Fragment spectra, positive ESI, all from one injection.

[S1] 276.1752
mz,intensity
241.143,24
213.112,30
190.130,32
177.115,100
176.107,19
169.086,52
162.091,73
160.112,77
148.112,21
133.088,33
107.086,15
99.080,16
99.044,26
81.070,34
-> Tentative composition C20H22N+. This scan alone may not settle the call. Observed at 3.8 min.

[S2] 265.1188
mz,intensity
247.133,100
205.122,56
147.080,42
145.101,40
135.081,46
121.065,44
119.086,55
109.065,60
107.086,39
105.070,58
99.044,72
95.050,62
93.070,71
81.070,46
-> Composition C13H17N2O4+; not identified further. Class: Carboxylic acids and derivatives. This scan alone may not settle the call. Observed at 3.8 min.
Annotated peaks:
- 81.070: C6H9+
- 93.070: C7H9+
- 95.050: C6H7O+
- 99.044: C5H7O2+
- 105.070: C8H9+
- 107.086: C8H11+
- 109.065: C7H9O+
- 119.086: C9H11+
- 121.065: C8H9O+
- 135.081: C9H11O+
- 145.101: C11H13+
- 147.080: C10H11O+

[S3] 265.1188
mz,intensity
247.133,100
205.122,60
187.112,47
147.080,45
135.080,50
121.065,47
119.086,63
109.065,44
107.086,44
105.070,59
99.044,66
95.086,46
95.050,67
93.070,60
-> Composition C13H17N2O4+; not identified further. This scan alone may not settle the call. Observed at 3.8 min.
Annotated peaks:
- 93.070: C7H9+
- 95.050: C6H7O+
- 95.086: C7H11+
- 99.044: C5H7O2+
- 105.070: C8H9+
- 107.086: C8H11+
- 109.065: C7H9O+
- 119.086: C9H11+
- 121.065: C8H9O+
- 135.080: C9H11O+
- 147.080: C10H11O+

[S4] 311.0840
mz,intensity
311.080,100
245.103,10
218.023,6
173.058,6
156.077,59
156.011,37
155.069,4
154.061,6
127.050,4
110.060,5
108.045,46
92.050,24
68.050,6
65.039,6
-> Likely Sulfadimethoxine, COc1cc(NS(=O)(=O)c2ccc(N)cc2)nc(OC)n1 or a close isomer (C12H14N4O4S, [M+H]+). Observed at 3.8 min.
Annotated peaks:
- 65.039: C5H5+
- 68.050: C4H6N+
- 92.050: C6H6N+
- 108.045: C6H6NO+
- 110.060: C6H8NO+
- 127.050: C5H7N2O2+
- 154.061: C6H8N3O2+
- 156.011: C6H6NO2S+
- 156.077: C6H10N3O2+
- 173.058: C9H7N3O+•
- 218.023: C6H8N3O4S+
- 245.103: C12H13N4O2+
- 311.080: precursor
Structure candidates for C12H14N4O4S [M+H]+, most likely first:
- Sulfadimethoxine, COc1cc(NS(=O)(=O)c2ccc(N)cc2)nc(OC)n1 37%
- Sulfadoxine, COc1ncnc(NS(=O)(=O)c2ccc(N)cc2)c1OC 11%
- sulphamoprine, COc1cc(OC)nc(NS(=O)(=O)c2ccc(N)cc2)n1 4%
- none of these 48%

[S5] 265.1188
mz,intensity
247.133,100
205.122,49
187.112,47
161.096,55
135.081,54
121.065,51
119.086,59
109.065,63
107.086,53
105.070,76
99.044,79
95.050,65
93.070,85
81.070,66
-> Composition C13H17N2O4+; not identified further. Class: Carboxylic acids and derivatives. This scan alone may not settle the call. Observed at 3.8 min.
Annotated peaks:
- 81.070: C6H9+
- 93.070: C7H9+
- 95.050: C6H7O+
- 99.044: C5H7O2+
- 105.070: C8H9+
- 107.086: C8H11+
- 109.065: C7H9O+
- 119.086: C9H11+
- 121.065: C8H9O+
- 135.081: C9H11O+
- 161.096: C11H13O+

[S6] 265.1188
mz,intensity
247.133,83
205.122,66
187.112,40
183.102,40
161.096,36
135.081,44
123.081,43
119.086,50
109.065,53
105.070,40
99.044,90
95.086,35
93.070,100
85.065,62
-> [M+H]+ of C13H16N2O4, probably Phenylacetylglutamine, NC(=O)CCC(NC(=O)Cc1ccccc1)C(=O)O. Class: Carboxylic acids and derivatives. This scan alone may not settle the call. Observed at 3.8 min.
Annotated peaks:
- 85.065: C5H9O+
- 93.070: C7H9+ (piece *Cc1ccccc1)
- 95.086: C7H11+
- 99.044: C5H7O2+
- 105.070: C8H9+
- 109.065: C7H9O+
- 119.086: C9H11+
- 135.081: C9H11O+
- 161.096: C11H13O+
- 183.102: C10H15O3+
Structure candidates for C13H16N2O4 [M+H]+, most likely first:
- Phenylacetylglutamine, NC(=O)CCC(NC(=O)Cc1ccccc1)C(=O)O 75%
- 2-amino-5-oxo-5-[(2-phenylacetyl)amino]pentanoic acid, NC(CCC(=O)NC(=O)Cc1ccccc1)C(=O)O 3%
- none of these 22%

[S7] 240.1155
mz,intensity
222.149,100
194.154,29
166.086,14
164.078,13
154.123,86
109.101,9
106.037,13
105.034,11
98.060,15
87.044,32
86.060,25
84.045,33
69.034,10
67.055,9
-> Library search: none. No confident formula. Low-mass fragments fit 109.101 C8H13+, 86.060 C4H8NO+, 84.045 C4H6NO+, 69.034 C4H5O+, 67.055 C5H7+. Possible markers: 84.045 (glutamate or glutamine fragment). Observed at 3.8 min.

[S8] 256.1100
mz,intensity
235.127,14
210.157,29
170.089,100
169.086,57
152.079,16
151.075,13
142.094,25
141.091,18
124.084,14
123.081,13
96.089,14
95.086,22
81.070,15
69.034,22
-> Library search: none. No confident formula. Low-mass fragments fit 95.086 C7H11+, 81.070 C6H9+, 69.034 C4H5O+. Observed at 3.8 min.

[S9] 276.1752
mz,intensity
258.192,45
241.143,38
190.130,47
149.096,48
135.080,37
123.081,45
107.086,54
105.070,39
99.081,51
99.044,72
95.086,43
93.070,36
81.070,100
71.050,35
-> Tentative composition C20H22N+. This scan alone may not settle the call. Observed at 3.8 min.

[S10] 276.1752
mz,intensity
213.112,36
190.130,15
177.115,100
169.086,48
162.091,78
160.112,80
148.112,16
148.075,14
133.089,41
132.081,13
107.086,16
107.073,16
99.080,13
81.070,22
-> Tentative composition C20H22N+. This scan alone may not settle the call. Observed at 3.8 min.

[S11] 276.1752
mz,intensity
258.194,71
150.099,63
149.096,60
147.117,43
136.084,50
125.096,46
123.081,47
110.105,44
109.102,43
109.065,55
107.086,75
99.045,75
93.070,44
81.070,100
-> Tentative composition C20H22N+. This spectrum alone may not be enough to confirm it. Observed at 3.8 min.

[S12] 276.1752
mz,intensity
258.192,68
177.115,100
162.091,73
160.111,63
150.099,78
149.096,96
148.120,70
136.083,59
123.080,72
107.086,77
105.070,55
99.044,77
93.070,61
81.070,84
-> Tentative composition C20H22N+. This spectrum alone may not be enough to confirm it. Observed at 3.8 min.

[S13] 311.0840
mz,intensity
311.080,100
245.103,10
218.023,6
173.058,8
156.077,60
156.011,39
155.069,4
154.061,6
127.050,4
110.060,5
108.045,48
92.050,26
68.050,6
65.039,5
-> [M+H]+ of C12H14N4O4S, probably Sulfadimethoxine, COc1cc(NS(=O)(=O)c2ccc(N)cc2)nc(OC)n1. Class: Benzene and substituted derivatives. Observed at 3.8 min.
Annotated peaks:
- 65.039: C5H5+
- 68.050: C4H6N+
- 92.050: C6H6N+ (piece *c1ccc(N)cc1)
- 108.045: C6H6NO+
- 110.060: C6H8NO+
- 127.050: C5H7N2O2+
- 154.061: C6H8N3O2+ (piece *Nc1cc(OC)nc(OC)n1)
- 156.011: C6H6NO2S+ (piece *S(=O)(=O)c1ccc(N)cc1)
- 156.077: C6H10N3O2+ (piece *Nc1cc(OC)nc(OC)n1)
- 173.058: C9H7N3O+•
- 218.023: C6H8N3O4S+ (piece *S(=O)(=O)Nc1cc(OC)nc(OC)n1)
- 245.103: C12H13N4O2+
- 311.080: precursor
Structure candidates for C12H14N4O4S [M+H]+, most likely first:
- Sulfadimethoxine, COc1cc(NS(=O)(=O)c2ccc(N)cc2)nc(OC)n1 79%
- sulphamoprine, COc1cc(OC)nc(NS(=O)(=O)c2ccc(N)cc2)n1 9%
- Sulfadoxine, COc1ncnc(NS(=O)(=O)c2ccc(N)cc2)c1OC 5%
- none of these 7%

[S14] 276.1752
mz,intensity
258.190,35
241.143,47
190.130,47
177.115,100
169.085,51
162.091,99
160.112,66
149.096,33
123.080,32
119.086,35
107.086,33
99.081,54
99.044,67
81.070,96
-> Tentative composition C20H22N+. This scan alone may not settle the call. Observed at 3.8 min.

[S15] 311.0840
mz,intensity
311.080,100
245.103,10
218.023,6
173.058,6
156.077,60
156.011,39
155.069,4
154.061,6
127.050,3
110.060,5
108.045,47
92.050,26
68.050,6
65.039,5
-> [M+H]+ of C12H14N4O4S, probably Sulfadimethoxine, COc1cc(NS(=O)(=O)c2ccc(N)cc2)nc(OC)n1. Class: Benzene and substituted derivatives. Observed at 3.8 min.
Annotated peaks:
- 65.039: C5H5+
- 68.050: C4H6N+
- 92.050: C6H6N+ (piece *c1ccc(N)cc1)
- 108.045: C6H6NO+
- 110.060: C6H8NO+
- 127.050: C5H7N2O2+
- 154.061: C6H8N3O2+ (piece *Nc1cc(OC)nc(OC)n1)
- 156.011: C6H6NO2S+ (piece *S(=O)(=O)c1ccc(N)cc1)
- 156.077: C6H10N3O2+ (piece *Nc1cc(OC)nc(OC)n1)
- 173.058: C9H7N3O+•
- 218.023: C6H8N3O4S+ (piece *S(=O)(=O)Nc1cc(OC)nc(OC)n1)
- 245.103: C12H13N4O2+
- 311.080: precursor
Structure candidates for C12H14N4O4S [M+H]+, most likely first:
- Sulfadimethoxine, COc1cc(NS(=O)(=O)c2ccc(N)cc2)nc(OC)n1 79%
- sulphamoprine, COc1cc(OC)nc(NS(=O)(=O)c2ccc(N)cc2)n1 9%
- Sulfadoxine, COc1ncnc(NS(=O)(=O)c2ccc(N)cc2)c1OC 5%
- none of these 7%

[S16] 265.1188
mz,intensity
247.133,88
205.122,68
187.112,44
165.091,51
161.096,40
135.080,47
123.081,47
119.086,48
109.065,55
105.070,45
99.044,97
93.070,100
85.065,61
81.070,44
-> [M+H]+ of C13H16N2O4, probably Phenylacetylglutamine, NC(=O)CCC(NC(=O)Cc1ccccc1)C(=O)O. Class: Carboxylic acids and derivatives. This scan alone may not settle the call. Observed at 3.8 min.
Annotated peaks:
- 81.070: C6H9+
- 85.065: C5H9O+
- 93.070: C7H9+ (piece *Cc1ccccc1)
- 99.044: C5H7O2+
- 105.070: C8H9+
- 109.065: C7H9O+
- 119.086: C9H11+
- 135.080: C9H11O+
- 161.096: C11H13O+
- 165.091: C10H13O2+
Structure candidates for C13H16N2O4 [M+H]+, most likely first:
- Phenylacetylglutamine, NC(=O)CCC(NC(=O)Cc1ccccc1)C(=O)O 73%
- (2-phenylacetyl) (2S)-2,5-diamino-5-oxopentanoate, NC(=O)CCC(N)C(=O)OC(=O)Cc1ccccc1 3%
- NC(=O)CCC(NC(=O)C=CC1C=CC=C1)C(=O)O (in silico) 3%
- none of these 21%

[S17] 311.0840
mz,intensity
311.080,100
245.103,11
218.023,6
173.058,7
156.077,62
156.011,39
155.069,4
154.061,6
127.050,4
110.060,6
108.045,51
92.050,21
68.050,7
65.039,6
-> Likely Sulfadimethoxine, COc1cc(NS(=O)(=O)c2ccc(N)cc2)nc(OC)n1 or a close isomer (C12H14N4O4S, [M+H]+). Observed at 3.8 min.
Annotated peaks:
- 65.039: C5H5+
- 68.050: C4H6N+
- 92.050: C6H6N+
- 108.045: C6H6NO+
- 110.060: C6H8NO+
- 127.050: C5H7N2O2+
- 154.061: C6H8N3O2+
- 156.011: C6H6NO2S+
- 156.077: C6H10N3O2+
- 173.058: C9H7N3O+•
- 218.023: C6H8N3O4S+
- 245.103: C12H13N4O2+
- 311.080: precursor
Structure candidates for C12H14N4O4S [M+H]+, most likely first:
- Sulfadimethoxine, COc1cc(NS(=O)(=O)c2ccc(N)cc2)nc(OC)n1 37%
- Sulfadoxine, COc1ncnc(NS(=O)(=O)c2ccc(N)cc2)c1OC 11%
- sulphamoprine, COc1cc(OC)nc(NS(=O)(=O)c2ccc(N)cc2)n1 4%
- none of these 48%

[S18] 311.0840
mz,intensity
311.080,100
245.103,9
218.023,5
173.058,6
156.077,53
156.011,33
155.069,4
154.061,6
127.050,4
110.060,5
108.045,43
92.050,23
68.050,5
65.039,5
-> [M+H]+ of C12H14N4O4S, probably Sulfadimethoxine, COc1cc(NS(=O)(=O)c2ccc(N)cc2)nc(OC)n1. Class: Benzene and substituted derivatives. Observed at 3.8 min.
Annotated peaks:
- 65.039: C5H5+
- 68.050: C4H6N+
- 92.050: C6H6N+ (piece *c1ccc(N)cc1)
- 108.045: C6H6NO+
- 110.060: C6H8NO+
- 127.050: C5H7N2O2+
- 154.061: C6H8N3O2+ (piece *Nc1cc(OC)nc(OC)n1)
- 156.011: C6H6NO2S+ (piece *S(=O)(=O)c1ccc(N)cc1)
- 156.077: C6H10N3O2+ (piece *Nc1cc(OC)nc(OC)n1)
- 173.058: C9H7N3O+•
- 218.023: C6H8N3O4S+ (piece *S(=O)(=O)Nc1cc(OC)nc(OC)n1)
- 245.103: C12H13N4O2+
- 311.080: precursor
Structure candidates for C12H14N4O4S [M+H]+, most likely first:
- Sulfadimethoxine, COc1cc(NS(=O)(=O)c2ccc(N)cc2)nc(OC)n1 79%
- sulphamoprine, COc1cc(OC)nc(NS(=O)(=O)c2ccc(N)cc2)n1 9%
- Sulfadoxine, COc1ncnc(NS(=O)(=O)c2ccc(N)cc2)c1OC 5%
- none of these 7%

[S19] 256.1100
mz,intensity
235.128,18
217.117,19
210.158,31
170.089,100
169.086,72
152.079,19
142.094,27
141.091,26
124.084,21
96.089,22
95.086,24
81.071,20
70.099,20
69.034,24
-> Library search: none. No confident formula. Low-mass fragments fit 95.086 C7H11+, 81.071 C6H9+, 69.034 C4H5O+. Observed at 3.8 min.

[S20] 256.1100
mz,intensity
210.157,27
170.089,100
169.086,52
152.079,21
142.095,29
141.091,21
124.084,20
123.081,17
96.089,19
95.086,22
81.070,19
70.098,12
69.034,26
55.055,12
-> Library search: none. No confident formula. Low-mass fragments fit 95.086 C7H11+, 81.070 C6H9+, 69.034 C4H5O+, 55.055 C4H7+. Observed at 3.8 min.

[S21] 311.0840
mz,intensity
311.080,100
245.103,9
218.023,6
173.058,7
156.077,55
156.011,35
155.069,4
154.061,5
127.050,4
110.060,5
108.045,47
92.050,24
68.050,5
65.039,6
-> Likely Sulfadimethoxine, COc1cc(NS(=O)(=O)c2ccc(N)cc2)nc(OC)n1 or a close isomer (C12H14N4O4S, [M+H]+). Observed at 3.8 min.
Annotated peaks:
- 65.039: C5H5+
- 68.050: C4H6N+
- 92.050: C6H6N+
- 108.045: C6H6NO+
- 110.060: C6H8NO+
- 127.050: C5H7N2O2+
- 154.061: C6H8N3O2+
- 156.011: C6H6NO2S+
- 156.077: C6H10N3O2+
- 173.058: C9H7N3O+•
- 218.023: C6H8N3O4S+
- 245.103: C12H13N4O2+
- 311.080: precursor
Structure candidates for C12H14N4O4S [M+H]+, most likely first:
- Sulfadimethoxine, COc1cc(NS(=O)(=O)c2ccc(N)cc2)nc(OC)n1 37%
- Sulfadoxine, COc1ncnc(NS(=O)(=O)c2ccc(N)cc2)c1OC 11%
- sulphamoprine, COc1cc(OC)nc(NS(=O)(=O)c2ccc(N)cc2)n1 4%
- none of these 48%

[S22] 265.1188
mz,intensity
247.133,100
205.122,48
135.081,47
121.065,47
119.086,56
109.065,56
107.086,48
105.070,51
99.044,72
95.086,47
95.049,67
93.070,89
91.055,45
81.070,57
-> Composition C13H17N2O4+; not identified further. This scan alone may not settle the call. Observed at 3.8 min.
Annotated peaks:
- 81.070: C6H9+
- 91.055: C7H7+
- 93.070: C7H9+
- 95.049: C6H7O+
- 95.086: C7H11+
- 99.044: C5H7O2+
- 105.070: C8H9+
- 107.086: C8H11+
- 109.065: C7H9O+
- 119.086: C9H11+
- 121.065: C8H9O+
- 135.081: C9H11O+

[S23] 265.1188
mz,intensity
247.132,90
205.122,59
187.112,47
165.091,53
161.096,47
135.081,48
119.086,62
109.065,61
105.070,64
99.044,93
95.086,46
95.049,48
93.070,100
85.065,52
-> [M+H]+ of C13H16N2O4, probably Phenylacetylglutamine, NC(=O)CCC(NC(=O)Cc1ccccc1)C(=O)O. Class: Carboxylic acids and derivatives. This scan alone may not settle the call. Observed at 3.8 min.
Annotated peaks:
- 85.065: C5H9O+
- 93.070: C7H9+ (piece *Cc1ccccc1)
- 95.049: C6H7O+
- 95.086: C7H11+
- 99.044: C5H7O2+
- 105.070: C8H9+
- 109.065: C7H9O+
- 119.086: C9H11+
- 135.081: C9H11O+
- 161.096: C11H13O+
- 165.091: C10H13O2+
Structure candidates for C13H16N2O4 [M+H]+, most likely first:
- Phenylacetylglutamine, NC(=O)CCC(NC(=O)Cc1ccccc1)C(=O)O 73%
- none of these 27%

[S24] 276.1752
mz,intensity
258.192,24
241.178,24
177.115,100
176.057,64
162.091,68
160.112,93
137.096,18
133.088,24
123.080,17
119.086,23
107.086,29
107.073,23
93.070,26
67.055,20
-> Tentative composition C20H22N+. This spectrum alone may not be enough to confirm it. Observed at 3.8 min.

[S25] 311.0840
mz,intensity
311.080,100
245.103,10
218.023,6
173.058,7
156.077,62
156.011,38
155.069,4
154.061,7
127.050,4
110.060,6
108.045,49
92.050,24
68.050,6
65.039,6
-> [M+H]+ of C12H14N4O4S, probably Sulfadimethoxine, COc1cc(NS(=O)(=O)c2ccc(N)cc2)nc(OC)n1. Observed at 3.8 min.
Annotated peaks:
- 65.039: C5H5+
- 68.050: C4H6N+
- 92.050: C6H6N+ (piece *c1ccc(N)cc1)
- 108.045: C6H6NO+
- 110.060: C6H8NO+
- 127.050: C5H7N2O2+
- 154.061: C6H8N3O2+ (piece *Nc1cc(OC)nc(OC)n1)
- 156.011: C6H6NO2S+ (piece *S(=O)(=O)c1ccc(N)cc1)
- 156.077: C6H10N3O2+ (piece *Nc1cc(OC)nc(OC)n1)
- 173.058: C9H7N3O+•
- 218.023: C6H8N3O4S+ (piece *S(=O)(=O)Nc1cc(OC)nc(OC)n1)
- 245.103: C12H13N4O2+
- 311.080: precursor
Structure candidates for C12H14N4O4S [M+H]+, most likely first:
- Sulfadimethoxine, COc1cc(NS(=O)(=O)c2ccc(N)cc2)nc(OC)n1 79%
- sulphamoprine, COc1cc(OC)nc(NS(=O)(=O)c2ccc(N)cc2)n1 9%
- Sulfadoxine, COc1ncnc(NS(=O)(=O)c2ccc(N)cc2)c1OC 5%
- none of these 7%

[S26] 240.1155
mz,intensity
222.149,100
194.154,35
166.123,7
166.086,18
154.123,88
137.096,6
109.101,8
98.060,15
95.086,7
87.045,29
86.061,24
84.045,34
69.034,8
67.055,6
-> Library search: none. No confident formula. Low-mass fragments fit 109.101 C8H13+, 95.086 C7H11+, 86.061 C4H8NO+, 84.045 C4H6NO+, 69.034 C4H5O+, 67.055 C5H7+. Possible markers: 84.045 (glutamate or glutamine fragment). Observed at 3.8 min.

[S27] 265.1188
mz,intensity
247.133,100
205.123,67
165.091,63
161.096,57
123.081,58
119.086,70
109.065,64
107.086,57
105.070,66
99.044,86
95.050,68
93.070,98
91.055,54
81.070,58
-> Composition C13H17N2O4+; not identified further. Class: Carboxylic acids and derivatives. This scan alone may not settle the call. Observed at 3.8 min.
Annotated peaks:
- 81.070: C6H9+
- 91.055: C7H7+
- 93.070: C7H9+
- 95.050: C6H7O+
- 99.044: C5H7O2+
- 105.070: C8H9+
- 107.086: C8H11+
- 109.065: C7H9O+
- 119.086: C9H11+
- 161.096: C11H13O+
- 165.091: C10H13O2+

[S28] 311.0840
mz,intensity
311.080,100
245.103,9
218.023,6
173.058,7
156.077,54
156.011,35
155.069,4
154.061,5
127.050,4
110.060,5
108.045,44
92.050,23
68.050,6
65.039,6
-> [M+H]+ of C12H14N4O4S, probably Sulfadimethoxine, COc1cc(NS(=O)(=O)c2ccc(N)cc2)nc(OC)n1. Class: Benzene and substituted derivatives. Observed at 3.8 min.
Annotated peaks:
- 65.039: C5H5+
- 68.050: C4H6N+
- 92.050: C6H6N+ (piece *c1ccc(N)cc1)
- 108.045: C6H6NO+
- 110.060: C6H8NO+
- 127.050: C5H7N2O2+
- 154.061: C6H8N3O2+ (piece *Nc1cc(OC)nc(OC)n1)
- 156.011: C6H6NO2S+ (piece *S(=O)(=O)c1ccc(N)cc1)
- 156.077: C6H10N3O2+ (piece *Nc1cc(OC)nc(OC)n1)
- 173.058: C9H7N3O+•
- 218.023: C6H8N3O4S+ (piece *S(=O)(=O)Nc1cc(OC)nc(OC)n1)
- 245.103: C12H13N4O2+
- 311.080: precursor
Structure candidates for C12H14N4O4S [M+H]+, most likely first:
- Sulfadimethoxine, COc1cc(NS(=O)(=O)c2ccc(N)cc2)nc(OC)n1 79%
- sulphamoprine, COc1cc(OC)nc(NS(=O)(=O)c2ccc(N)cc2)n1 9%
- Sulfadoxine, COc1ncnc(NS(=O)(=O)c2ccc(N)cc2)c1OC 5%
- none of these 7%

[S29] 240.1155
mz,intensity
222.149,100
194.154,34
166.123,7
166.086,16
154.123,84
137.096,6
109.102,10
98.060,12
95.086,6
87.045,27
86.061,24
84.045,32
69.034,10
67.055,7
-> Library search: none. No confident formula. Low-mass fragments fit 109.102 C8H13+, 95.086 C7H11+, 86.061 C4H8NO+, 84.045 C4H6NO+, 69.034 C4H5O+, 67.055 C5H7+. Possible markers: 84.045 (glutamate or glutamine fragment). Observed at 3.8 min.

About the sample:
Source given for the study: chemicals
Acquired on: Q Exactive Plus
Study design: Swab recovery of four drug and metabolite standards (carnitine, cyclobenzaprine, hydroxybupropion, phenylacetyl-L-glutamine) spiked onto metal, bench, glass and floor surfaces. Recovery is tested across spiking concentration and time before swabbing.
Run details: material: cyclobenzaprine; dose: 0.005 uM; setting: Metal surface; time: 45 min
Data set: Swabbing Project Massive Documents data
